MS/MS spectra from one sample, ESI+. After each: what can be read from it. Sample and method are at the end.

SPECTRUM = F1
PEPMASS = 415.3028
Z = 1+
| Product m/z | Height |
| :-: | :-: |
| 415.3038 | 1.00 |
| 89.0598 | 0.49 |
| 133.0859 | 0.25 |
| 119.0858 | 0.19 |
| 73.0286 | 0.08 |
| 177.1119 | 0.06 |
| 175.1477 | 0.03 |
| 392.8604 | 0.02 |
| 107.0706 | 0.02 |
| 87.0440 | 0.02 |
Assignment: Small ions: 119.0858 C9H11+, 89.0598 C4H9O2+, 73.0286 C3H5O2+. Often a marker: 89.0598 (polyethylene glycol unit); isomers are possible. Candidate ion formulas, none certain: C21H44NaO6+, score 0.24. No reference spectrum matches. Retention time: 397 s.

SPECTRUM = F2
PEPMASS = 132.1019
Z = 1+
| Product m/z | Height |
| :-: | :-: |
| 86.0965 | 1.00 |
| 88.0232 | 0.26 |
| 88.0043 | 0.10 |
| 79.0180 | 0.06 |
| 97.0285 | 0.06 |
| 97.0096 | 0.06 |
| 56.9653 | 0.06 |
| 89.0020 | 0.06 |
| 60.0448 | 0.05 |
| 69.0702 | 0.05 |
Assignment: [M+H]+ of C6H13NO2; a weak lead is Leucine, CC(C)CC(N)C(=O)O or something close to it. Likely class: Carboxylic acids and derivatives. Confidence 0.50. Retention time: 396 s.
Candidates for C6H13NO2 [M+H]+, with the chance of each: Leucine, CC(C)CC(N)C(=O)O, p=50%; Isoleucine, CCC(C)C(N)C(=O)O, p=8%; Norleucine, CCCCC(N)C(=O)O, p=3%; other, p=39%
Peak formulas, by exact mass: 60.0448 = C2H6NO+ (C4H8O lost); 69.0702 = C5H9+ (CH5NO2 lost); 86.0965 = C5H12N+ (CH2O2 lost)

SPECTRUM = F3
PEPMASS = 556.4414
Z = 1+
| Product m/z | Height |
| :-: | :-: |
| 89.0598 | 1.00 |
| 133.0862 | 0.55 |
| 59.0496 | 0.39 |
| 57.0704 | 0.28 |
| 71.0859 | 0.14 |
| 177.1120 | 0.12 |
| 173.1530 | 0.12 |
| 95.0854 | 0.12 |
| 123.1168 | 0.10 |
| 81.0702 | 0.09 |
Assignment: Likely Octaethylene glycol monododecyl ether, CCCCCCCCCCCCOCCOCCOCCOCCOCCOCCOCCOCCO or a close isomer (C28H58O9, [M+NH4]+). Likely class: Organooxygen compounds. Confidence 0.78. Retention time: 394 s.
Candidates for C28H58O9 [M+NH4]+, with the chance of each: Octaethylene glycol monododecyl ether, CCCCCCCCCCCCOCCOCCOCCOCCOCCOCCOCCOCCO, p=78%; other, p=22%
Peak formulas, by exact mass: 57.0704 = C4H9+; 59.0496 = C3H7O+; 71.0859 = C5H11+; 81.0702 = C6H9+; 89.0598 = C4H9O2+; 95.0854 = C7H11+; 123.1168 = C9H15+; 133.0862 = C6H13O3+; 173.1530 = C10H21O2+; 177.1120 = C8H17O4+

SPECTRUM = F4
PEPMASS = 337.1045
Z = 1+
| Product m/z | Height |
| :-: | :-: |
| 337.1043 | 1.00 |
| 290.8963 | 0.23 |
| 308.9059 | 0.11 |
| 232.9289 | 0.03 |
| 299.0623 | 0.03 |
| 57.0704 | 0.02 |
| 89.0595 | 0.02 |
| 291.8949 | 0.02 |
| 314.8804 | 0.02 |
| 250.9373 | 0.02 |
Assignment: Ion formula C18H18NaO5+; adduct and structure open. Another ion of the same compound would help confirm this. Retention time: 401 s.

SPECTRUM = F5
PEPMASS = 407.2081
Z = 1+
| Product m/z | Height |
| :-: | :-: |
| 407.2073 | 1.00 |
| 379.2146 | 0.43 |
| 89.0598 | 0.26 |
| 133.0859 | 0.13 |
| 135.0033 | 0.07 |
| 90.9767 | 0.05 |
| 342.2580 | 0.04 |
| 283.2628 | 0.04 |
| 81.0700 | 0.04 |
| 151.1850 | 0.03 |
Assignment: Tentative composition C23H27N4O3+. This scan alone may not settle the call. Confidence 0.72. Retention time: 412 s.
Peak formulas, by exact mass: 81.0700 = C6H9+; 379.2146 = C22H27N4O2+ (CO lost); 407.2073 = C23H27N4O3+ (precursor)

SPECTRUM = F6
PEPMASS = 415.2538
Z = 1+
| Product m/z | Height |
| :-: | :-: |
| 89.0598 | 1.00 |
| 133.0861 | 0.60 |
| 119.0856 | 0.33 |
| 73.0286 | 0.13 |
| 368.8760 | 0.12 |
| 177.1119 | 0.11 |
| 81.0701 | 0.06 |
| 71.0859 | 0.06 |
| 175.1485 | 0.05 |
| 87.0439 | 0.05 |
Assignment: [M+H]+ of C18H38O10, probably Nonaethylene glycol, OCCOCCOCCOCCOCCOCCOCCOCCOCCO. Likely class: Organooxygen compounds. Confidence 0.87. Retention time: 401 s.
Candidates for C18H38O10 [M+H]+, with the chance of each: Nonaethylene glycol, OCCOCCOCCOCCOCCOCCOCCOCCOCCO, p=87%; other, p=13%
Peak formulas, by exact mass: 71.0859 = C5H11+; 73.0286 = C3H5O2+; 81.0701 = C6H9+; 87.0439 = C4H7O2+; 89.0598 = C4H9O2+ (*CCOCCO); 119.0856 = C9H11+; 133.0861 = C6H13O3+ (*CCOCCOCCO); 175.1485 = C13H19+; 177.1119 = C8H17O4+ (*CCOCCOCCOCCO)

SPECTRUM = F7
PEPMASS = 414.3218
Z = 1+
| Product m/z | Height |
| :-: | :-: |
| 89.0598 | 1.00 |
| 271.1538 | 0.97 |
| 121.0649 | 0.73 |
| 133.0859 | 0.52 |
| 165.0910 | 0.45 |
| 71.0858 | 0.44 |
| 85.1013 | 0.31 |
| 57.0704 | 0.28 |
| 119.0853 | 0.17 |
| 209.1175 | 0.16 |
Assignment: [M+NH4]+ of C23H40O5; a weak lead is nonoxynol 4, CCCCCCCCCc1ccc(OCCOCCOCCOCCO)cc1 or something close to it. Confidence 0.51. Retention time: 407 s.
Candidates for C23H40O5 [M+NH4]+, with the chance of each: CCCCCCC(C)(C)c1ccc(OCCOCCOCCOCCO)cc1, p=30%; nonoxynol 4, CCCCCCCCCc1ccc(OCCOCCOCCOCCO)cc1, p=19%; other, p=51%
Peak formulas, by exact mass: 57.0704 = C4H9+; 71.0858 = C5H11+; 85.1013 = C6H13+; 119.0853 = C9H11+; 121.0649 = C8H9O+; 165.0910 = C10H13O2+; 209.1175 = C12H17O3+; 271.1538 = C14H23O5+ (C9H21N lost)

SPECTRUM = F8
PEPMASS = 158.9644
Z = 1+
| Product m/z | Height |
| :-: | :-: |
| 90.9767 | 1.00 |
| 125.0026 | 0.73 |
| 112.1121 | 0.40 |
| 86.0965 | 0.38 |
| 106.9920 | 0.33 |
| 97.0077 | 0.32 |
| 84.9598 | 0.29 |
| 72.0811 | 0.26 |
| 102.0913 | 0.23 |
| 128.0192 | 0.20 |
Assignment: Formula: undetermined. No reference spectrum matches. Retention time: 406 s.

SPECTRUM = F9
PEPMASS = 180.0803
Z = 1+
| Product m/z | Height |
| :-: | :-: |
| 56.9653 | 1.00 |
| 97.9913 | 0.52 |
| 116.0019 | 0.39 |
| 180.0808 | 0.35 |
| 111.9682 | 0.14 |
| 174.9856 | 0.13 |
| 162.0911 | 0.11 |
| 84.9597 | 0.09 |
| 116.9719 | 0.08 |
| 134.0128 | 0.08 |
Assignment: Formula: undetermined. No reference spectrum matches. Retention time: 402 s.

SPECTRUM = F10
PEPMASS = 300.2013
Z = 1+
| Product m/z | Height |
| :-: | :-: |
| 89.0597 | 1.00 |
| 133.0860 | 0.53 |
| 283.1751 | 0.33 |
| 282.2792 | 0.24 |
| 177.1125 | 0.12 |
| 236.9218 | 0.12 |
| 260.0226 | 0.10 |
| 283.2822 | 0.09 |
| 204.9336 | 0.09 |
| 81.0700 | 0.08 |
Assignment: Tentatively Hexaethylene glycol, OCCOCCOCCOCCOCCOCCO (C12H26O7, [M+NH4]+). Confidence 0.61. Retention time: 399 s.
Candidates for C12H26O7 [M+NH4]+, with the chance of each: Hexaethylene glycol, OCCOCCOCCOCCOCCOCCO, p=61%; other, p=39%
Peak formulas, by exact mass: 81.0700 = C6H9+; 89.0597 = C4H9O2+; 133.0860 = C6H13O3+ (C6H17NO4 lost); 283.1751 = C12H27O7+ (NH3 lost)

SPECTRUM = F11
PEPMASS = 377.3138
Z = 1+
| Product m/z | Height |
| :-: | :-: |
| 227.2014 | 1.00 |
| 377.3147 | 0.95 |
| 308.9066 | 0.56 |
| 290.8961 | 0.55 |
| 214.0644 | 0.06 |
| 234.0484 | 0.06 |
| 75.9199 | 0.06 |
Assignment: Ion formula C21H42N2NaO2+; adduct and structure open. Another ion of the same compound would help confirm this. Retention time: 401 s.

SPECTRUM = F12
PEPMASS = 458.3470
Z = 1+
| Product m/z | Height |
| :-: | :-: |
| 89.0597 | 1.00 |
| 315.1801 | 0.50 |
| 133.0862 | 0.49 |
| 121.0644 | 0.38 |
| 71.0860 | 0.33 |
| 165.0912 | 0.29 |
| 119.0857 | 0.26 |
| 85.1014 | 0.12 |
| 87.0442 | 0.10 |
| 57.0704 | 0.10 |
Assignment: [M+NH4]+ of C25H44O6; a weak lead is CCCCCCCCCc1ccc(OCCOCCOCCOCCOCCO)cc1 or something close to it. Confidence 0.51. Retention time: 411 s.
Candidates for C25H44O6 [M+NH4]+, with the chance of each: CCCCCCCCCc1ccc(OCCOCCOCCOCCOCCO)cc1, p=17%; CCCCCCC(C)(C)c1ccc(OCCOCCOCCOCCOCCO)cc1, p=13%; other, p=70%
Peak formulas, by exact mass: 57.0704 = C4H9+; 71.0860 = C5H11+; 85.1014 = C6H13+; 87.0442 = C4H7O2+; 119.0857 = C9H11+; 121.0644 = C8H9O+; 165.0912 = C10H13O2+; 315.1801 = C16H27O6+ (C9H21N lost)

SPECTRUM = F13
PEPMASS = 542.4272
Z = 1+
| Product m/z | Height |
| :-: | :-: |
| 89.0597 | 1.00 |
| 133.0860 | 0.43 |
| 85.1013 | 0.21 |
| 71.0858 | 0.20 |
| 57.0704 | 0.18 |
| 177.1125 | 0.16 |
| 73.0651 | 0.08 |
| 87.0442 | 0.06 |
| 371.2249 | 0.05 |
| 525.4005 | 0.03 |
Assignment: [M+NH4]+ of C27H56O9; a weak lead is CCCCCCCCCCCOCCOCCOCCOCCOCCOCCOCCOCCO or something close to it. Likely class: Organooxygen compounds. Confidence 0.61. Retention time: 395 s.
Candidates for C27H56O9 [M+NH4]+, with the chance of each: CCCCCCCCCCCOCCOCCOCCOCCOCCOCCOCCOCCO, p=61%; other, p=39%
Peak formulas, by exact mass: 57.0704 = C4H9+; 71.0858 = C5H11+; 73.0651 = C4H9O+; 85.1013 = C6H13+; 87.0442 = C4H7O2+; 89.0597 = C4H9O2+; 133.0860 = C6H13O3+; 177.1125 = C8H17O4+

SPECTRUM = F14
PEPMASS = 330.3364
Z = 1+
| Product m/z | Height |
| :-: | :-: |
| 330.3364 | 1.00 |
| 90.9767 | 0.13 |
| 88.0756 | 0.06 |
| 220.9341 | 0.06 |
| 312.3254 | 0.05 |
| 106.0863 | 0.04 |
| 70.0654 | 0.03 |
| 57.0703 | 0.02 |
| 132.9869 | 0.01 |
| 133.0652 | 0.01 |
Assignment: Ion formula C20H44NO2+; adduct and structure open. Confidence 0.98. Retention time: 409 s.
Peak formulas, by exact mass: 57.0703 = C4H9+; 312.3254 = C20H42NO+ (H2O lost); 330.3364 = C20H44NO2+ (precursor)

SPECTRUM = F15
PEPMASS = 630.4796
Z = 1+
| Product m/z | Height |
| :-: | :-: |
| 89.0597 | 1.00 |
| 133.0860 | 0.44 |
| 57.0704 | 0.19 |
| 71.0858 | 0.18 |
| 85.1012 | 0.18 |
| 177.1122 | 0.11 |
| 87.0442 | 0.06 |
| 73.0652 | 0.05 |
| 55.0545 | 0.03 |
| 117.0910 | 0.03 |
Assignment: [M+NH4]+ of C31H64O11; a weak lead is CCCCCCCCCCCOCCOCCOCCOCCOCCOCCOCCOCCOCCOCCO or something close to it. Likely class: Organooxygen compounds. Confidence 0.60. Retention time: 394 s.
Candidates for C31H64O11 [M+NH4]+, with the chance of each: CCCCCCCCCCCOCCOCCOCCOCCOCCOCCOCCOCCOCCOCCO, p=60%; other, p=40%
Peak formulas, by exact mass: 57.0704 = C4H9+; 71.0858 = C5H11+; 73.0652 = C4H9O+; 85.1012 = C6H13+; 87.0442 = C4H7O2+; 89.0597 = C4H9O2+; 133.0860 = C6H13O3+; 177.1122 = C8H17O4+

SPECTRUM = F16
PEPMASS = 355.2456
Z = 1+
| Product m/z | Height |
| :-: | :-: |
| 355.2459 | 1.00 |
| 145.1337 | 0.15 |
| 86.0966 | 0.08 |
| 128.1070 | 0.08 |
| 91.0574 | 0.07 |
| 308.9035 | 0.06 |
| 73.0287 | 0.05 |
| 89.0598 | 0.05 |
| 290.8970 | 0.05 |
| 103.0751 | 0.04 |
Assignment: Small ions: 145.1337 C7H17N2O+, 128.1070 C7H14NO+, 89.0598 C4H9O2+, 86.0966 C5H12N+, 73.0287 C3H5O2+. Often a marker: 89.0598 (polyethylene glycol unit), 86.0966 (leucine or isoleucine immonium); isomers are possible. Formula: undetermined. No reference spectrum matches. Retention time: 400 s.

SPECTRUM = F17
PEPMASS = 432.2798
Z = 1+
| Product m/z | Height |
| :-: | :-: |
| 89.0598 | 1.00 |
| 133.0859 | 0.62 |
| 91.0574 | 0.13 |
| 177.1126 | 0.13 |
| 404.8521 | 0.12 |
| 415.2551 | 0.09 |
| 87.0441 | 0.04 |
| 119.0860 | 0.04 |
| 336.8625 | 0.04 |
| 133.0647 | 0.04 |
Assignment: [M+NH4]+ of C18H38O10, probably Nonaethylene glycol, OCCOCCOCCOCCOCCOCCOCCOCCOCCO. Likely class: Organooxygen compounds. Confidence 0.85. Retention time: 404 s.
Candidates for C18H38O10 [M+NH4]+, with the chance of each: Nonaethylene glycol, OCCOCCOCCOCCOCCOCCOCCOCCOCCO, p=85%; other, p=15%
Peak formulas, by exact mass: 87.0441 = C4H7O2+; 89.0598 = C4H9O2+ (*CCOCCO); 119.0860 = C9H11+; 133.0859 = C6H13O3+ (*CCOCCOCCO); 177.1126 = C8H17O4+ (*CCOCCOCCOCCO); 415.2551 = C18H39O10+ (NH3 lost)

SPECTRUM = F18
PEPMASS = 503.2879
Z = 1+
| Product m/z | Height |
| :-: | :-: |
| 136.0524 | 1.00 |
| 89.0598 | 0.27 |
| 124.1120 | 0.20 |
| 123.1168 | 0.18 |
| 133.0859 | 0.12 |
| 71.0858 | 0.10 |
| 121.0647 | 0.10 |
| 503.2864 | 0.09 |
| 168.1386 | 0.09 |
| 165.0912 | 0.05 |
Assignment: Small ions: 168.1386 C10H18NO+, 124.1120 C8H14N+, 123.1168 C9H15+, 89.0598 C4H9O2+, 71.0858 C5H11+. Often a marker: 89.0598 (polyethylene glycol unit); isomers are possible. Formula: undetermined. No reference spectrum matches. Retention time: 406 s.

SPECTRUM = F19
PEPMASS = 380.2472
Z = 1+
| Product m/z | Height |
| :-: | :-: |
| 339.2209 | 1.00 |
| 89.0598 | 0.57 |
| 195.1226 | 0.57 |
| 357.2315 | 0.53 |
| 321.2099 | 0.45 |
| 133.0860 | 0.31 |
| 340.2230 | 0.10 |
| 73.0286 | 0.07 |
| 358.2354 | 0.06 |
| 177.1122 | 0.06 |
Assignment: Candidate ion formulas, none certain: C18H38NO5S+, score 0.54. Top candidate: [M+H]+ of C18H37NO5S. Under C18H38NO5S+: assigned ions: 339.2209 C16H35O5S+, 321.2099 C16H33O4S+, 195.1226 C8H19O5+, 73.0286 C3H5O2+. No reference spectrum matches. Retention time: 412 s.

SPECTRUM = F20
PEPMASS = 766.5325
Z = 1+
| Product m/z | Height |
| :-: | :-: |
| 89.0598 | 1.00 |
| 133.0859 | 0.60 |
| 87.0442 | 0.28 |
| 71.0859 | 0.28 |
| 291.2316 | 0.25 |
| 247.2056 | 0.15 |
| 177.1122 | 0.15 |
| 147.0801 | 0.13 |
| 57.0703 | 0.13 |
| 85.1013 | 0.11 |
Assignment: [M+NH4]+ of C39H72O13; a weak lead is CCCCCCCCCc1ccc(OCCOCCOCCOCCOCCOCCOCCOCCOCCOCCOCCOCCO)cc1 or something close to it. Likely class: Phenol ethers. Confidence 0.53. Retention time: 402 s.
Candidates for C39H72O13 [M+NH4]+, with the chance of each: CCCCCCCCCc1ccc(OCCOCCOCCOCCOCCOCCOCCOCCOCCOCCOCCOCCO)cc1, p=34%; CCCCCCC(C)(C)c1ccc(OCCOCCOCCOCCOCCOCCOCCOCCOCCOCCOCCOCCO)cc1, p=10%; CCC(C)CCC(CC)c1ccc(OCCOCCOCCOCCOCCOCCOCCOCCOCCOCCOCCOCCO)cc1, p=6%; CCCCC(CCCC)c1ccc(OCCOCCOCCOCCOCCOCCOCCOCCOCCOCCOCCOCCO)cc1, p=3%; other, p=47%
Peak formulas, by exact mass: 57.0703 = C4H9+; 71.0859 = C5H11+; 85.1013 = C6H13+; 87.0442 = C4H7O2+; 89.0598 = C4H9O2+; 133.0859 = C6H13O3+; 147.0801 = C10H11O+; 177.1122 = C8H17O4+; 247.2056 = C17H27O+; 291.2316 = C19H31O2+

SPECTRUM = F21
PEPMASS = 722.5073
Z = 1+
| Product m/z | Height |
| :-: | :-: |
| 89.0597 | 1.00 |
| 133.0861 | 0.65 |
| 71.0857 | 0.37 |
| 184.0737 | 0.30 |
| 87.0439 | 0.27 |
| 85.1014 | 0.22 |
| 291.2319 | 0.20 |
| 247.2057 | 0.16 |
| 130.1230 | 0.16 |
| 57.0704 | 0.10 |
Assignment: Small ions: 133.0861 C6H13O3+, 130.1230 C7H16NO+, 89.0597 C4H9O2+, 87.0439 C4H7O2+, 85.1014 C6H13+, 71.0857 C5H11+, 57.0704 C4H9+. Often a marker: 133.0861 (polyethylene glycol unit), 89.0597 (polyethylene glycol unit); isomers are possible. Formula: undetermined. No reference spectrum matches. Retention time: 401 s.

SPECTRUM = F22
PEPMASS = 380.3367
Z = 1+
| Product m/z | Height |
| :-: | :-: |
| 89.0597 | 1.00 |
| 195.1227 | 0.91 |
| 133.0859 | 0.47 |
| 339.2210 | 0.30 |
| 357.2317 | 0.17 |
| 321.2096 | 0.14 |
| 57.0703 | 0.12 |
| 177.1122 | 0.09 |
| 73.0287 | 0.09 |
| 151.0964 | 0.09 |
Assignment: [M+NH4]+ of C20H42O5; a weak lead is 3,6,9,12-Tetraoxatetracosan-1-ol, CCCCCCCCCCCCOCCOCCOCCOCCO or something close to it. Likely class: Organooxygen compounds. Confidence 0.67. Retention time: 413 s.
Candidates for C20H42O5 [M+NH4]+, with the chance of each: 3,6,9,12-Tetraoxatetracosan-1-ol, CCCCCCCCCCCCOCCOCCOCCOCCO, p=67%; 2-[2-[2-(2-dodecan-2-yloxyethoxy)ethoxy]ethoxy]ethanol, CCCCCCCCCCC(C)OCCOCCOCCOCCO, p=9%; 2-[2-[2-(2-dodecan-3-yloxyethoxy)ethoxy]ethoxy]ethanol, CCCCCCCCCC(CC)OCCOCCOCCOCCO, p=6%; other, p=18%
Peak formulas, by exact mass: 57.0703 = C4H9+; 73.0287 = C3H5O2+; 151.0964 = C6H15O4+; 195.1227 = C8H19O5+ (C12H27N lost)

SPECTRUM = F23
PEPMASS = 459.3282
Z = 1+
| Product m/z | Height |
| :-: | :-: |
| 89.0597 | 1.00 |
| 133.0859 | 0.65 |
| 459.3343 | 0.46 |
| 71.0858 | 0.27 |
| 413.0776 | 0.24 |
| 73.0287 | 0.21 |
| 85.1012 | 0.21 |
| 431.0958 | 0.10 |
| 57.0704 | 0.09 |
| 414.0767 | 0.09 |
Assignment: Ion C23H48NaO7+, likely [M+Na]+ of C23H48O7; structure open. Another ion of the same compound would help confirm this. Confidence 0.74. Retention time: 398 s.
Peak formulas, by exact mass: 57.0704 = C4H9+; 71.0858 = C5H11+; 73.0287 = C3H5O2+; 85.1012 = C6H13+; 89.0597 = C4H9O2+; 133.0859 = C6H13O3+; 459.3343 = C23H48NaO7+ (precursor)

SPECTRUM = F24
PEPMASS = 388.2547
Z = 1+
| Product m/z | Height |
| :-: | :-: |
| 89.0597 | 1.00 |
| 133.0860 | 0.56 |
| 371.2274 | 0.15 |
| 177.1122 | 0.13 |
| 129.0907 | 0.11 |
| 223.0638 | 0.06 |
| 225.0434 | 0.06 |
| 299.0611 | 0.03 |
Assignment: [M+NH4]+ of C16H34O9, probably Octaethylene glycol, OCCOCCOCCOCCOCCOCCOCCOCCO. Likely class: Organooxygen compounds. Confidence 0.88. Retention time: 410 s.
Candidates for C16H34O9 [M+NH4]+, with the chance of each: Octaethylene glycol, OCCOCCOCCOCCOCCOCCOCCOCCO, p=88%; other, p=12%
Peak formulas, by exact mass: 89.0597 = C4H9O2+ (*CCOCCO); 129.0907 = C7H13O2+; 133.0860 = C6H13O3+ (*CCOCCOCCO); 177.1122 = C8H17O4+ (*CCOCCOCCOCCO); 371.2274 = C16H35O9+ (NH3 lost)

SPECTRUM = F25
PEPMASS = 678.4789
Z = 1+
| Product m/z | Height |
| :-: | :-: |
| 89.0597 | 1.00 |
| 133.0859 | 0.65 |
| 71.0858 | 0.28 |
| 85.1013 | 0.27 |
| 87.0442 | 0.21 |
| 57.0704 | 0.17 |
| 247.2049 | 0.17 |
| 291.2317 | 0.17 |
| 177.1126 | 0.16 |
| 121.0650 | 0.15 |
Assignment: [M+NH4]+ of C35H64O11; a weak lead is CC(C)CCCCCCc1ccc(OCCOCCOCCOCCOCCOCCOCCOCCOCCOCCO)cc1 or something close to it. Likely class: Phenol ethers. Confidence 0.52. Retention time: 402 s.
Candidates for C35H64O11 [M+NH4]+, with the chance of each: CCCCCCCCCc1ccc(OCCOCCOCCOCCOCCOCCOCCOCCOCCOCCO)cc1, p=29%; CCCCCCC(C)(C)c1ccc(OCCOCCOCCOCCOCCOCCOCCOCCOCCOCCO)cc1, p=14%; CC(C)C(C)CC(C)(C)c1ccc(OCCOCCOCCOCCOCCOCCOCCOCCOCCOCCO)cc1, p=6%; CC(C)CCCCCCc1ccc(OCCOCCOCCOCCOCCOCCOCCOCCOCCOCCO)cc1, p=3%; other, p=48%
Peak formulas, by exact mass: 57.0704 = C4H9+; 71.0858 = C5H11+; 85.1013 = C6H13+; 87.0442 = C4H7O2+; 89.0597 = C4H9O2+; 121.0650 = C8H9O+; 133.0859 = C6H13O3+; 177.1126 = C8H17O4+; 247.2049 = C17H27O+; 291.2317 = C19H31O2+

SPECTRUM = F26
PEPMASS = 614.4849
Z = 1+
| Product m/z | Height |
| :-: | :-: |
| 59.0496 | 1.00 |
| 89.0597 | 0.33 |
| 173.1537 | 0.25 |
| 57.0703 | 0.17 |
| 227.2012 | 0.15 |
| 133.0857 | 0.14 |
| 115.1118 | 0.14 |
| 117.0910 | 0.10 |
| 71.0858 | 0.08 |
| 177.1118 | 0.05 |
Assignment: [M+NH4]+ of C31H64O10; a weak lead is CCCCCCCCCCCCCOCCOCCOCCOCCOCCOCCOCCOCCOCCO or something close to it. Likely class: Organooxygen compounds. Confidence 0.52. Retention time: 410 s.
Candidates for C31H64O10 [M+NH4]+, with the chance of each: CCCCCCCCCCCCCOCCOCCOCCOCCOCCOCCOCCOCCOCCO, p=9%; CCCCCCCCCCOCC(C)OCC(C)OCC(C)OCCOCCOCCOCCOCCOCCO, p=7%; CCCCCCCOCC(C)OCC(C)OCC(C)OCC(C)OCC(C)OCC(C)OCCOCCOCCO (in silico), p=5%; other, p=79%
Peak formulas, by exact mass: 57.0703 = C4H9+; 59.0496 = C3H7O+; 71.0858 = C5H11+; 89.0597 = C4H9O2+; 115.1118 = C7H15O+; 117.0910 = C6H13O2+; 133.0857 = C6H13O3+; 173.1537 = C10H21O2+; 177.1118 = C8H17O4+; 227.2012 = C14H27O2+

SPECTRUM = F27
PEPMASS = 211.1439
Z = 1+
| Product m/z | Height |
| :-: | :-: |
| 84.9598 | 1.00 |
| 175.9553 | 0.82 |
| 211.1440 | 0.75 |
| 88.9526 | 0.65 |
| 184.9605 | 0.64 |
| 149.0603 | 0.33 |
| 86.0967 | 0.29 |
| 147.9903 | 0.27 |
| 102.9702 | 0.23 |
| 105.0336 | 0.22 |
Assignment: Tentative composition C11H19N2O2+. This scan alone may not settle the call. Much of the strong signal is not assigned to this ion. Retention time: 397 s.

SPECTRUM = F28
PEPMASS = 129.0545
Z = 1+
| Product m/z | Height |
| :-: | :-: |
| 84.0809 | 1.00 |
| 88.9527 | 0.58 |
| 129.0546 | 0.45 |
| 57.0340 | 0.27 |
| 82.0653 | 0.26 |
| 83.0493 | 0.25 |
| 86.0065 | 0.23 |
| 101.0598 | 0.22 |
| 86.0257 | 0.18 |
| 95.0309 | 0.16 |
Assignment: Precursor loses CO to 101.0598, CH2O2 to 83.0493. Small ions: 101.0598 C5H9O2+, 83.0493 C5H7O+, 57.0340 C3H5O+. Formula: undetermined. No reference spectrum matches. Retention time: 408 s.

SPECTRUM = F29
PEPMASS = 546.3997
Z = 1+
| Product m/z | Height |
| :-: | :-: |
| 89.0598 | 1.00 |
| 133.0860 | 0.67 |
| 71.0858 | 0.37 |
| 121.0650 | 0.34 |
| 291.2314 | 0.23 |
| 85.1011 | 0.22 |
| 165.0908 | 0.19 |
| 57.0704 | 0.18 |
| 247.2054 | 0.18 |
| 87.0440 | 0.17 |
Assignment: Tentatively CCCCCCCCCc1ccc(OCCOCCOCCOCCOCCOCCOCCO)cc1 (C29H52O8, [M+NH4]+). Likely class: Phenol ethers. Confidence 0.55. Retention time: 407 s.
Candidates for C29H52O8 [M+NH4]+, with the chance of each: CCCCCCCCCc1ccc(OCCOCCOCCOCCOCCOCCOCCO)cc1, p=55%; CCCCCCC(C)(C)c1ccc(OCCOCCOCCOCCOCCOCCOCCO)cc1, p=9%; CCC(C)CCC(CC)c1ccc(OCCOCCOCCOCCOCCOCCOCCO)cc1, p=4%; other, p=32%
Peak formulas, by exact mass: 57.0704 = C4H9+; 71.0858 = C5H11+; 85.1011 = C6H13+; 87.0440 = C4H7O2+; 121.0650 = C8H9O+; 165.0908 = C10H13O2+; 247.2054 = C17H27O+; 291.2314 = C19H31O2+

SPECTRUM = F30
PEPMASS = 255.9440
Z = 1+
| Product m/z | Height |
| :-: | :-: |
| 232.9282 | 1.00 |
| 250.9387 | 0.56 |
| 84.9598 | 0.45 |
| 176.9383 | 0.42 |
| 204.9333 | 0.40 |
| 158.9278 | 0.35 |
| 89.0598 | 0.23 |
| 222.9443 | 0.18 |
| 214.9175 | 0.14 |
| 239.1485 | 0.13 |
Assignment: Reads as inorganic or metal-containing ion. Confidence 0.80. Retention time: 404 s.

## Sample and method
Instrument: Q Exactive
Study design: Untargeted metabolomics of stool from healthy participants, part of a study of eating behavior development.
Method: C18 RP-UHPLC, Q Exactive, positive mode
Run type: blank
Project: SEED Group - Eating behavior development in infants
